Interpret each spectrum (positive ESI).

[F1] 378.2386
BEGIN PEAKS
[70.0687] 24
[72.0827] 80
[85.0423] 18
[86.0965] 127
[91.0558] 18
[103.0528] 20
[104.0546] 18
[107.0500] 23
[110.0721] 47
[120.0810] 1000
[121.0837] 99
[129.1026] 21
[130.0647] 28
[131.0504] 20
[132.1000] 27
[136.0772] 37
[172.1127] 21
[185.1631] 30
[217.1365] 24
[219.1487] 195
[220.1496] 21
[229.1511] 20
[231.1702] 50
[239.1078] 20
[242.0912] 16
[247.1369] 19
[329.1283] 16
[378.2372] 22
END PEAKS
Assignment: C20H32N3O4+; most likely C20H31N3O4 as [M+H]+. No structure assigned. Estimated probability 0.98. Retention time: 4.0 min.
Peak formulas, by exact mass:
- m/z 86.0965 C5H12N+
- m/z 110.0721 C5H8N3+
- m/z 120.0810 C8H10N+
- m/z 219.1487 C13H19N2O+
- m/z 231.1702 C11H23N2O3+
- m/z 378.2372 C20H32N3O4+ precursor
Structure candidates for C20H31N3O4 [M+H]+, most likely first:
- Phe-Val-Ile, CCC(C)C(NC(=O)C(NC(=O)C(N)Cc1ccccc1)C(C)C)C(=O)O 5%
- Phe-Leu-Val, CC(C)CC(NC(=O)C(N)Cc1ccccc1)C(=O)NC(C(=O)O)C(C)C 5%
- Phe-Ile-Val, CCC(C)C(NC(=O)C(N)Cc1ccccc1)C(=O)NC(C(=O)O)C(C)C 4%
- not listed 86%

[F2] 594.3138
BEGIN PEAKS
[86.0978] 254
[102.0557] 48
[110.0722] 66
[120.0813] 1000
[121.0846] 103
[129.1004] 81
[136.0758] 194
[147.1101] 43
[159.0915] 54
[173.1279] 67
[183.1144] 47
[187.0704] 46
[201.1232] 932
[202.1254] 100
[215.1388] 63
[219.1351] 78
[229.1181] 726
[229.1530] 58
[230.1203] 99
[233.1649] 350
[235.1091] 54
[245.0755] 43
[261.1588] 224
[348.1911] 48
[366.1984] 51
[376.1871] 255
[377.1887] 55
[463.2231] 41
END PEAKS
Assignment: [M+H]+ of C28H43N5O9; a weak lead is CC(C)CC(NC(=O)C(NC(=O)C(N)CCC(=O)O)C(C)C)C(=O)NC(Cc1ccccc1)C(=O)NC(CO)C(=O)O or something close to it. Class: Polypeptides. Estimated probability 0.53. Retention time: 4.0 min.
Peak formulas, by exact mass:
- m/z 102.0557 C4H8NO2+
- m/z 110.0722 C5H8N3+
- m/z 120.0813 C8H10N+
- m/z 136.0758 C8H10NO+
- m/z 159.0915 C10H11N2+
- m/z 173.1279 C8H17N2O2+
- m/z 201.1232 C9H17N2O3+
- m/z 215.1388 C10H19N2O3+
- m/z 219.1351 C9H19N2O4+
- m/z 229.1181 C10H17N2O4+
- m/z 233.1649 C14H21N2O+
- m/z 261.1588 C15H21N2O2+
- m/z 348.1911 C18H26N3O4+
- m/z 366.1984 C13H28N5O7+
- m/z 376.1871 C19H26N3O5+
- m/z 463.2231 C27H31N2O5+

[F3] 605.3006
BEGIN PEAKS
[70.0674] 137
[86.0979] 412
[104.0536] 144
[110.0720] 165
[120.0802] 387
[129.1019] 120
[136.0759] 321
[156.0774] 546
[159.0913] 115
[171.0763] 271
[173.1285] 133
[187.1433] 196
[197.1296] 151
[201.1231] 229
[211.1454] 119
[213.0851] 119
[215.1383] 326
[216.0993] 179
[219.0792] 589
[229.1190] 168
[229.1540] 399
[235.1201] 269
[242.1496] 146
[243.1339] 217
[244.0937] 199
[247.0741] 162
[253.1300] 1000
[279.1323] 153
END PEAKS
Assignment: By mass alone: 173.1285 C8H17N2O2+, 171.0763 C7H11N2O3+, 159.0913 C10H11N2+, 136.0759 C8H10NO+, 120.0802 C8H10N+. No confident formula. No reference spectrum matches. Retention time: 4.0 min.

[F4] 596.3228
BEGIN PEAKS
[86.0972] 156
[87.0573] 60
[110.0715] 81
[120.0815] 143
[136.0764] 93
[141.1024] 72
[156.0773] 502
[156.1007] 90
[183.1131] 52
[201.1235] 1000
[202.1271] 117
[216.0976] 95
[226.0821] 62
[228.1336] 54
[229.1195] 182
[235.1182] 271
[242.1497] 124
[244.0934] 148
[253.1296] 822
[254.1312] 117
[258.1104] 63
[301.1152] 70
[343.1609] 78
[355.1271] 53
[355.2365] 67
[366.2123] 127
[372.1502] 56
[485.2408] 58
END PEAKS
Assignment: By mass alone: 141.1024 C7H13N2O+, 136.0764 C8H10NO+, 120.0815 C8H10N+, 86.0972 C5H12N+. No confident formula. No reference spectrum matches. Retention time: 4.0 min.

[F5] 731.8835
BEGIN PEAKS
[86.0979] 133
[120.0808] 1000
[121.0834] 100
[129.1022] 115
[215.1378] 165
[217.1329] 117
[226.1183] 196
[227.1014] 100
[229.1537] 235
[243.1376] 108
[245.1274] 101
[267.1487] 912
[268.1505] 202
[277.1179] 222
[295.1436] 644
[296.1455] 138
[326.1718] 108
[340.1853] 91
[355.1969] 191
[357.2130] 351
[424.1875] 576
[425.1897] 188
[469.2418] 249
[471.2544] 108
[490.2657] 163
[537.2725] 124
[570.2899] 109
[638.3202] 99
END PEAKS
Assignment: By mass alone: 129.1022 C6H13N2O+, 120.0808 C8H10N+. No confident formula. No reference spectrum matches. Retention time: 4.1 min.

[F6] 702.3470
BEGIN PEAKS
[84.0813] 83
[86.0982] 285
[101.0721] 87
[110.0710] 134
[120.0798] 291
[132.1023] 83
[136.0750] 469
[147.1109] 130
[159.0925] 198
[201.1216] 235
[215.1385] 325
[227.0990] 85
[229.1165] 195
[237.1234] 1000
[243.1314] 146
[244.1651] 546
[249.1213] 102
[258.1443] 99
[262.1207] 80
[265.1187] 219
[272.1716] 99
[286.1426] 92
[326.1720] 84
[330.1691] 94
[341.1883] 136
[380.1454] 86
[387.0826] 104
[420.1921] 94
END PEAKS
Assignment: By mass alone: 132.1023 C6H14NO2+, 110.0710 C5H8N3+, 84.0813 C5H10N+. Formula candidates: C42H45FN5O4+ (94% of fragment height); C39H46F2N5O5+ (94% of fragment height). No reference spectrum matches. Retention time: 4.1 min.

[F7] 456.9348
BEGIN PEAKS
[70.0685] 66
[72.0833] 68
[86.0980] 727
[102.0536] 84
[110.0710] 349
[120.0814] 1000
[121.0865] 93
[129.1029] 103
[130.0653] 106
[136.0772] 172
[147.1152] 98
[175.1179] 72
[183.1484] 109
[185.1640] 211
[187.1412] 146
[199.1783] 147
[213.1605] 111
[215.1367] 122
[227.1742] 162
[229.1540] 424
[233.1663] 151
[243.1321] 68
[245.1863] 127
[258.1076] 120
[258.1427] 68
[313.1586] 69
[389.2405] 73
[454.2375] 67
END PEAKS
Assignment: By mass alone: 130.0653 C9H8N+, 129.1029 C6H13N2O+, 120.0814 C8H10N+, 110.0710 C5H8N3+. No confident formula. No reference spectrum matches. Retention time: 4.1 min.

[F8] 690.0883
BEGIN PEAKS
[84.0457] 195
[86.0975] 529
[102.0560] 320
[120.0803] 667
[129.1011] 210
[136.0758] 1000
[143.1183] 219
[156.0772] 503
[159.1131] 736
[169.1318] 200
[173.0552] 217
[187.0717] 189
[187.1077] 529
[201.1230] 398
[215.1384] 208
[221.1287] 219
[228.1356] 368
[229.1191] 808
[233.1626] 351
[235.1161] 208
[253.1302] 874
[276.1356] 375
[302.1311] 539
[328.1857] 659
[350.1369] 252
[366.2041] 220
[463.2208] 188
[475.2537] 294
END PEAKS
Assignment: By mass alone: 173.0552 C6H9N2O4+, 159.1131 C7H15N2O2+, 143.1183 C7H15N2O+, 136.0758 C8H10NO+, 120.0803 C8H10N+. No confident formula. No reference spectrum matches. Retention time: 4.2 min.

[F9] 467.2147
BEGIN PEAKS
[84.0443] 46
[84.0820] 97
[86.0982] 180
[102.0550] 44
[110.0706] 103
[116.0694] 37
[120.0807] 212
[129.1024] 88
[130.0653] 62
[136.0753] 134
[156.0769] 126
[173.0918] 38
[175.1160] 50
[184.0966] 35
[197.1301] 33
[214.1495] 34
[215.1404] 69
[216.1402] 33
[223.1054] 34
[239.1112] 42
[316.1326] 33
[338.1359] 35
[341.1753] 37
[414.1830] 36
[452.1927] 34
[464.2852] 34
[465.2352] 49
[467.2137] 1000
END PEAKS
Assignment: [M+Na]+ of C24H32N2O6; best candidate, uncertain: JBIR-94, COc1cc(CCC(=O)NCCCCNC(=O)CCc2ccc(O)c(OC)c2)ccc1O. Class: Phenols. This ion alone may not settle the call. Estimated probability 0.54. Retention time: 4.2 min.
Peak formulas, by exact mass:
- m/z 84.0443 C4H6NO+
- m/z 102.0550 C4H8NO2+
- m/z 120.0807 C8H10N+
- m/z 129.1024 C6H13N2O+
- m/z 130.0653 C9H8N+
- m/z 136.0753 C8H10NO+
- m/z 173.0918 C7H13N2O3+
- m/z 184.0966 C9H14NO3+
- m/z 215.1404 C13H20NaO+
- m/z 223.1054 C9H16N2NaO3+
- m/z 316.1326 C21H18NO2+
- m/z 338.1359 C18H21NNaO4+
- m/z 341.1753 C21H25O4+
- m/z 452.1927 C23H29N2NaO6+•
- m/z 467.2137 C24H32N2NaO6+ precursor

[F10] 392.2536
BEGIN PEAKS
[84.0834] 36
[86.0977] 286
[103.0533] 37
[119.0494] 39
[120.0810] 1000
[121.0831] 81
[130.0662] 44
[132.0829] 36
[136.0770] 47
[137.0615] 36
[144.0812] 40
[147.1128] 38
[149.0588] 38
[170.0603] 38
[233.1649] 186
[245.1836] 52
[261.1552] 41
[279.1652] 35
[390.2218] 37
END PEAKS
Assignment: C21H34N3O4+; most likely C21H33N3O4 as [M+H]+. No structure assigned. A better scan would help confirm this. Estimated probability 0.85. Retention time: 4.2 min.
Peak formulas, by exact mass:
- m/z 120.0810 C8H10N+
- m/z 233.1649 C14H21N2O+

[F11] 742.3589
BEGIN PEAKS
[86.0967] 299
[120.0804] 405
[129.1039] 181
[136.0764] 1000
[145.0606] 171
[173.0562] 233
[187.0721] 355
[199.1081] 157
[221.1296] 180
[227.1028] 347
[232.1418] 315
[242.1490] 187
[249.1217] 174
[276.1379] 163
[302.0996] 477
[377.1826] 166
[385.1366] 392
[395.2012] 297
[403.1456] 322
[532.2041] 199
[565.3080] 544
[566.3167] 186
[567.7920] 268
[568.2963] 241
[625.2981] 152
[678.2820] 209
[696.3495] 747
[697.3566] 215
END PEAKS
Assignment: By mass alone: 145.0606 C5H9N2O3+, 136.0764 C8H10NO+, 120.0804 C8H10N+, 86.0967 C5H12N+. No confident formula. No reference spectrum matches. Retention time: 4.2 min.

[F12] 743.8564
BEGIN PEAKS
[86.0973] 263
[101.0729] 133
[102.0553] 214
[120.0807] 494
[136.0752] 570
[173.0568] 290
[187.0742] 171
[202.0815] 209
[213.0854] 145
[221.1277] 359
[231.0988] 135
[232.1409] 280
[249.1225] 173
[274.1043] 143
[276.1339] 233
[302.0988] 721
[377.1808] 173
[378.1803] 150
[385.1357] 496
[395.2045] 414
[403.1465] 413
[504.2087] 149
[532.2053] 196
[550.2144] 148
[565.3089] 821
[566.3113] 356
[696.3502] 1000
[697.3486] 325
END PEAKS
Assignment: By mass alone: 120.0807 C8H10N+, 102.0553 C4H8NO2+. No confident formula. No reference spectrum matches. Retention time: 4.2 min.

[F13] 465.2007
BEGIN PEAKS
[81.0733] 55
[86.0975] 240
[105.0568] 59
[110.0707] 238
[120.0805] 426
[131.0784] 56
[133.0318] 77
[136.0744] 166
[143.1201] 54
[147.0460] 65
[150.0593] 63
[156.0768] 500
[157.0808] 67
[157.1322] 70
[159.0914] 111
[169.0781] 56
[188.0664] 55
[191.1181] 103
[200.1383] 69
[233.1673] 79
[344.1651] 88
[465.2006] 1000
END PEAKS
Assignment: Tentative composition C24H30N2NaO6+. This ion alone may not settle the call. Retention time: 4.3 min.

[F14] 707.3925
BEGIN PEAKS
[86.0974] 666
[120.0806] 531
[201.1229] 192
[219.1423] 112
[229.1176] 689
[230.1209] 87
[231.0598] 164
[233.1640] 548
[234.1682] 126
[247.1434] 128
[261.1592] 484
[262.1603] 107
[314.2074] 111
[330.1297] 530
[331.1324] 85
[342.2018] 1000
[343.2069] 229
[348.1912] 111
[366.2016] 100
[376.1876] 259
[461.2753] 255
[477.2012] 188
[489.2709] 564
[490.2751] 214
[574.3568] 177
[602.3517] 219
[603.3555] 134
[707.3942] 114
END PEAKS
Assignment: C34H55N6O10+; most likely C34H54N6O10 as [M+H]+. No structure assigned. Estimated probability 0.87. Retention time: 4.4 min.
Peak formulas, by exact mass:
- m/z 86.0974 C5H12N+
- m/z 120.0806 C8H10N+
- m/z 201.1229 C9H17N2O3+
- m/z 229.1176 C10H17N2O4+
- m/z 231.0598 C6H9N5O5+•
- m/z 233.1640 C14H21N2O+
- m/z 247.1434 C14H19N2O2+
- m/z 261.1592 C15H21N2O2+
- m/z 314.2074 C15H28N3O4+
- m/z 330.1297 C13H20N3O7+
- m/z 342.2018 C16H28N3O5+
- m/z 348.1912 C18H26N3O4+
- m/z 366.2016 C18H28N3O5+
- m/z 376.1876 C19H26N3O5+
- m/z 477.2012 C24H31NO9+•
- m/z 574.3568 C29H52NO10+
- m/z 707.3942 C34H55N6O10+ precursor

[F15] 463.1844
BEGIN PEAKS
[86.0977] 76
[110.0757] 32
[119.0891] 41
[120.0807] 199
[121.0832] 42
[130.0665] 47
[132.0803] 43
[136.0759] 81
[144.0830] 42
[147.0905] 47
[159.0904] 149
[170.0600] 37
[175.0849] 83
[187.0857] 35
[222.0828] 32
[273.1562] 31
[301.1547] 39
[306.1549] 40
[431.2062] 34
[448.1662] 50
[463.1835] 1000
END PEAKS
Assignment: Composition C24H28N2NaO6+; not identified further. This ion alone may not settle the call. Retention time: 4.5 min.

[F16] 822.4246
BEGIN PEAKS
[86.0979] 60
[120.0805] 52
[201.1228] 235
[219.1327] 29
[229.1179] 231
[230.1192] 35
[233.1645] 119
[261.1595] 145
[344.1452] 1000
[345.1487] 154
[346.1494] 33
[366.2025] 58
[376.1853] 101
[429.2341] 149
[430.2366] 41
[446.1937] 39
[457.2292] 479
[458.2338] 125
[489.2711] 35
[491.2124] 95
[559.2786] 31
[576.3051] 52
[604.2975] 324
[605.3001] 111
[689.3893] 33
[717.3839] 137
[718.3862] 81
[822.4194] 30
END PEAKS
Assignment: C38H60N7O13+; most likely C38H59N7O13 as [M+H]+. No structure assigned. Estimated probability 0.78. Retention time: 4.5 min.
Peak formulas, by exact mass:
- m/z 120.0805 C8H10N+
- m/z 201.1228 C9H17N2O3+
- m/z 229.1179 C10H17N2O4+
- m/z 233.1645 C14H21N2O+
- m/z 261.1595 C15H21N2O2+
- m/z 576.3051 C28H42N5O8+
- m/z 717.3839 C35H53N6O10+
- m/z 718.3862 C32H56N5O13+
- m/z 822.4194 C38H60N7O13+ precursor

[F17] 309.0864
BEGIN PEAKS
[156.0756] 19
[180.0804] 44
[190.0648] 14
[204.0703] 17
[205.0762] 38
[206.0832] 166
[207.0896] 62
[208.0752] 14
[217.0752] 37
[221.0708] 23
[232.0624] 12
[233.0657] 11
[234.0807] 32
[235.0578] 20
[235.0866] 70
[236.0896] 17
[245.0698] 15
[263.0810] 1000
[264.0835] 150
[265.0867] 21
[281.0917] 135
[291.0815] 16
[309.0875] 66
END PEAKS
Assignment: [M+H]+ of C17H12N2O4, probably Flazin, O=C(O)c1cc2c([nH]c3ccccc32)c(-c2ccc(CO)o2)n1. Class: Harmala alkaloids. Estimated probability 0.81. Retention time: 4.5 min.
Peak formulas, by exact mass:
- m/z 180.0804 C13H10N+
- m/z 206.0832 C14H10N2+•
- m/z 235.0866 C15H11N2O+ (loss of C2H2O3)
- m/z 263.0810 C16H11N2O2+ (loss of CH2O2)
- m/z 281.0917 C16H13N2O3+ (loss of CO)
- m/z 309.0875 C17H13N2O4+ precursor
Structure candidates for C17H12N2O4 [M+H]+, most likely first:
- Flazin, O=C(O)c1cc2c([nH]c3ccccc32)c(-c2ccc(CO)o2)n1 81%
- not listed 19%

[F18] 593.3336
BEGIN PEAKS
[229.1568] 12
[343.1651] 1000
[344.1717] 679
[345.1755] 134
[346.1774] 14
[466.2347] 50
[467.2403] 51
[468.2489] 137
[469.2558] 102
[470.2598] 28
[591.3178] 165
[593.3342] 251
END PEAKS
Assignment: C33H45N4O6+; most likely C33H44N4O6 as [M+H]+. No structure assigned. Class: Tetrapyrroles and derivatives. Estimated probability 0.88. Retention time: 4.5 min.
Peak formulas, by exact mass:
- m/z 343.1651 C19H23N2O4+
- m/z 344.1717 C19H24N2O4+•
- m/z 466.2347 C26H32N3O5+
- m/z 468.2489 C26H34N3O5+
- m/z 469.2558 C26H35N3O5+•
- m/z 593.3342 C33H45N4O6+ precursor
Structure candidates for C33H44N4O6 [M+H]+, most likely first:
- CCC1=C(C)C(=O)NC1CC1=NC(=Cc2[nH]c(CC3NC(=O)C(CC)C3C)c(C)c2CCC(=O)O)C(CCC(=O)O)=C1C (in silico) 12%
- CCC=C(C)C(Cc1[nH]c(C=C2N=C(CC3NC(=O)C(C)=C3CC)C(C)=C2CCC(=O)O)c(CCC(=O)O)c1C)NC=O 4%
- not listed 84%

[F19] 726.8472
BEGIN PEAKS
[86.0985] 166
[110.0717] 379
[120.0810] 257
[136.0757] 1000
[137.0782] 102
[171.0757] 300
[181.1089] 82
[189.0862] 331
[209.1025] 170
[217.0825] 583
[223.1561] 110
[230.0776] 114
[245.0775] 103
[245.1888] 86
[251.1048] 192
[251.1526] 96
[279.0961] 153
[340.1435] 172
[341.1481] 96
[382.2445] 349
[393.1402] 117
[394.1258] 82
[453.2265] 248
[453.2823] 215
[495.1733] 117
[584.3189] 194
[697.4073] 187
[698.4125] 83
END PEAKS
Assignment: By mass alone: 171.0757 C7H11N2O3+, 136.0757 C8H10NO+, 120.0810 C8H10N+. No confident formula. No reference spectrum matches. Retention time: 4.6 min.

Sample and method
Species: Mus musculus
Acquired on: maXis
Preparation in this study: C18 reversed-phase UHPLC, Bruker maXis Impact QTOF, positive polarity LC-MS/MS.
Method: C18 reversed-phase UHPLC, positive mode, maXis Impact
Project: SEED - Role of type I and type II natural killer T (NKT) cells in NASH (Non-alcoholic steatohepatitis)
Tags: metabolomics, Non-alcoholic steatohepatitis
